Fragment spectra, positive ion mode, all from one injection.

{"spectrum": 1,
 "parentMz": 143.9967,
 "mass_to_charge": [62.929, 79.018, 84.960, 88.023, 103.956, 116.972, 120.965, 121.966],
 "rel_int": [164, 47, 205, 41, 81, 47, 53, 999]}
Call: Likely inorganic or metal-containing ion. A better scan would help confirm this. Elutes at 7.2 min.

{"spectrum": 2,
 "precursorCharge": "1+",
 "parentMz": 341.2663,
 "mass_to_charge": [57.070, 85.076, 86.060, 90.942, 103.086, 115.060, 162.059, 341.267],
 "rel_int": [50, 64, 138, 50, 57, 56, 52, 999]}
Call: Ion formula C18H38NaO4+; adduct and structure open. Another ion of the same compound would help confirm this. Elutes at 7.2 min.

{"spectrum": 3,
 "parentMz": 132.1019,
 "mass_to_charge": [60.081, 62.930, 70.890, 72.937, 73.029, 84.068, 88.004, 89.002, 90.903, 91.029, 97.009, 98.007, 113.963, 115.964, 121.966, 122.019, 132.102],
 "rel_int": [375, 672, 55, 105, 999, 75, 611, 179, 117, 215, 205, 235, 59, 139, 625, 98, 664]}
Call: Ion formula C6H14NO2+; adduct and structure open. Some main peaks are unassigned, so the spectrum may be mixed. Elutes at 7.3 min.

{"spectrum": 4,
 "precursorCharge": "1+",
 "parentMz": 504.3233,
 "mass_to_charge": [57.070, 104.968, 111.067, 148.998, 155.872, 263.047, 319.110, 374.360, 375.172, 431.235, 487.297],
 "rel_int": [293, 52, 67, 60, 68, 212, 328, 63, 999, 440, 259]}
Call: Tentatively CC(C)(C)c1cc2c(c(C(C)(C)C)c1)OP(=O)(O)Oc1c(cc(C(C)(C)C)cc1C(C)(C)C)C2 (C29H43O4P, [M+NH4]+). Elutes at 7.3 min.
Peaks:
m/z 57.070 C4H9+
m/z 263.047 C13H12O4P+
m/z 319.110 C17H20O4P+
m/z 375.172 C21H28O4P+
m/z 431.235 C25H36O4P+
m/z 487.297 C29H44O4P+
Candidates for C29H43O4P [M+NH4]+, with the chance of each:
CC(C)(C)c1cc2c(c(C(C)(C)C)c1)OP(=O)(O)Oc1c(cc(C(C)(C)C)cc1C(C)(C)C)C2 0.61
other 0.39

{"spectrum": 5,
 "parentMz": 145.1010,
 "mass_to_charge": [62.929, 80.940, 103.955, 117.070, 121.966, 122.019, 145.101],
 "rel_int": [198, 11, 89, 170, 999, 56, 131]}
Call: Ion formula C11H13+; adduct and structure open. A better scan would help confirm this. Some main peaks are unassigned, so the spectrum may be mixed. Elutes at 7.4 min.

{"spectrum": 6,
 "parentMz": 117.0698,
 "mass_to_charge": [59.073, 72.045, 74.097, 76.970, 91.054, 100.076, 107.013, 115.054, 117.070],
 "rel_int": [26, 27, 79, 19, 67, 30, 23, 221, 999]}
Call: Ion formula C9H9+; adduct and structure open. Elutes at 7.4 min.

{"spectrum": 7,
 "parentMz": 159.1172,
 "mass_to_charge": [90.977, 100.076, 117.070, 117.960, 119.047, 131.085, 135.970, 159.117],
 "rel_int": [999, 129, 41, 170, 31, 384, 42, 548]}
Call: Ion formula C12H15+; adduct and structure open. A better scan would help confirm this. Some main peaks are unassigned, so the spectrum may be mixed. Elutes at 7.4 min.

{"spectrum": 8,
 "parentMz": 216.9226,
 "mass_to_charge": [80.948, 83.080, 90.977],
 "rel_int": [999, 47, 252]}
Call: Likely salt cluster ion: C2H2O4ClNa4+. A better scan would help confirm this. Elutes at 7.4 min.

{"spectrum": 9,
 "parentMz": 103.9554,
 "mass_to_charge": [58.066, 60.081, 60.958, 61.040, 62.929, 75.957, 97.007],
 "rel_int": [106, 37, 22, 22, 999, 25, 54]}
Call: Likely inorganic or metal-containing ion. A better scan would help confirm this. Elutes at 7.4 min.

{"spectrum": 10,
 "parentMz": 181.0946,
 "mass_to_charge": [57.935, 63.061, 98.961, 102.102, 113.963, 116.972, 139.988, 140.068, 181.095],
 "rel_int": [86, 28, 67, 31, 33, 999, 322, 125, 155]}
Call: Tentative composition C7H14N2NaO2+. Some main peaks are unassigned, so the spectrum may be mixed. Elutes at 7.5 min.

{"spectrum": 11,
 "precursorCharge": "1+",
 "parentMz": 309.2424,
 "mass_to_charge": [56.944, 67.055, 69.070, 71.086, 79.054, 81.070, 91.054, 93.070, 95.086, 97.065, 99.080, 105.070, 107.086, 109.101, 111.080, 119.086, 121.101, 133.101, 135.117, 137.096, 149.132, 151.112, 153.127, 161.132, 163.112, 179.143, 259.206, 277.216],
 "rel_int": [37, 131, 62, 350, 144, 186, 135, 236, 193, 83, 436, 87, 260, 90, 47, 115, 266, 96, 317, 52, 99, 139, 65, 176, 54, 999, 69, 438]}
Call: A weak lead: FA 18:3;O methyl ester, C19H32O3, [M+H]+. Elutes at 7.5 min.
Peaks:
m/z 67.055 C5H7+
m/z 69.070 C5H9+
m/z 71.086 C5H11+
m/z 79.054 C6H7+
m/z 81.070 C6H9+
m/z 91.054 C7H7+
m/z 93.070 C7H9+
m/z 95.086 C7H11+
m/z 97.065 C6H9O+
m/z 99.080 C6H11O+
m/z 105.070 C8H9+
m/z 107.086 C8H11+
m/z 109.101 C8H13+
m/z 111.080 C7H11O+
m/z 119.086 C9H11+
m/z 121.101 C9H13+
m/z 133.101 C10H13+
m/z 135.117 C10H15+
m/z 137.096 C9H13O+
m/z 149.132 C11H17+
m/z 151.112 C10H15O+
m/z 153.127 C10H17O+
m/z 161.132 C12H17+
m/z 163.112 C11H15O+
m/z 179.143 C12H19O+
m/z 259.206 C18H27O+
m/z 277.216 C18H29O2+

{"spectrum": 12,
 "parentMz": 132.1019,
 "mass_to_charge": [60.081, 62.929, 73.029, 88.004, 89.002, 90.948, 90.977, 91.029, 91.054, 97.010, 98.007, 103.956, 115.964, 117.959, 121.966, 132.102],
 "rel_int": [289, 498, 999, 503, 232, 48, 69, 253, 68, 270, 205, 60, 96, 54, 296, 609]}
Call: Likely formula C6H14NO2 ([M]+, ion C6H14NO2+). Some main peaks are unassigned, so the spectrum may be mixed. Elutes at 7.7 min.

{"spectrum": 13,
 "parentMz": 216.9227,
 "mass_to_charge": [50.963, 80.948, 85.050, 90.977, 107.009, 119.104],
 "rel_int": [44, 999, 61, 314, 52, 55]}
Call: Likely inorganic or metal-containing ion. Elutes at 7.8 min.

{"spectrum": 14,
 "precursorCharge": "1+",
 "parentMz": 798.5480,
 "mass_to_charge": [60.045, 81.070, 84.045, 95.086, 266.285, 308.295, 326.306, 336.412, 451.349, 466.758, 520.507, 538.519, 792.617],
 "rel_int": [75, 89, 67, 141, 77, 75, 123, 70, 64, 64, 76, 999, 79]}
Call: Likely the lipid PI-Cer 34:0;O3 (C40H80NO12P, [M+H]+). Elutes at 7.8 min.
Peaks:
m/z 60.045 C2H6NO+
m/z 81.070 C6H9+
m/z 84.045 C4H6NO+
m/z 95.086 C7H11+
m/z 266.285 C18H36N+
m/z 308.295 C20H38NO+
m/z 326.306 C20H40NO2+
m/z 520.507 C34H66NO2+
m/z 538.519 C34H68NO3+

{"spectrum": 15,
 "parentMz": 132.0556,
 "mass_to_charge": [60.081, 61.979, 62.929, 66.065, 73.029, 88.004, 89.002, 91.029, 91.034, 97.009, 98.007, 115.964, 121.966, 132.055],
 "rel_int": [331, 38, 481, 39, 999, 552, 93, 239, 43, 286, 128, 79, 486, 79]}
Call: By mass alone: 91.029 C5H3N2+. Elutes at 7.9 min.

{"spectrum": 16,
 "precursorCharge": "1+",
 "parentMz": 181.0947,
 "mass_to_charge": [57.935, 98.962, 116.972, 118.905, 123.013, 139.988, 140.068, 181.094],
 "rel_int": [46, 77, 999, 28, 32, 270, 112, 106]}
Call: Tentative composition C7H14N2NaO2+. Some main peaks are unassigned, so the spectrum may be mixed. Elutes at 7.9 min.

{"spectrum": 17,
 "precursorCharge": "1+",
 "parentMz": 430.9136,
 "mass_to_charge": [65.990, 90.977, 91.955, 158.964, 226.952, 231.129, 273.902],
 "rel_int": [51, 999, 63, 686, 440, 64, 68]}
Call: Likely salt cluster ion: C6H6O12Na7+. Elutes at 8.0 min.

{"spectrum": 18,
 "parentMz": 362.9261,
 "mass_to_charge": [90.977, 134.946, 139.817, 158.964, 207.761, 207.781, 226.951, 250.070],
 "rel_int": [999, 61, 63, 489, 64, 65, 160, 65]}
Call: Likely salt cluster ion: C5H5O10Na6+. Elutes at 8.0 min.

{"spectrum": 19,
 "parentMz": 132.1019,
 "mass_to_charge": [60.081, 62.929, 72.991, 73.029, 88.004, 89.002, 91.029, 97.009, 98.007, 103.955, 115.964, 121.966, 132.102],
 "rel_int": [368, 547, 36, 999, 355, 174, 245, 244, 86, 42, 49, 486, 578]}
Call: Likely formula C6H14NO2 ([M]+, ion C6H14NO2+). Some main peaks are unassigned, so the spectrum may be mixed. Elutes at 8.1 min.

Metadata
Acquired on: Q Exactive
This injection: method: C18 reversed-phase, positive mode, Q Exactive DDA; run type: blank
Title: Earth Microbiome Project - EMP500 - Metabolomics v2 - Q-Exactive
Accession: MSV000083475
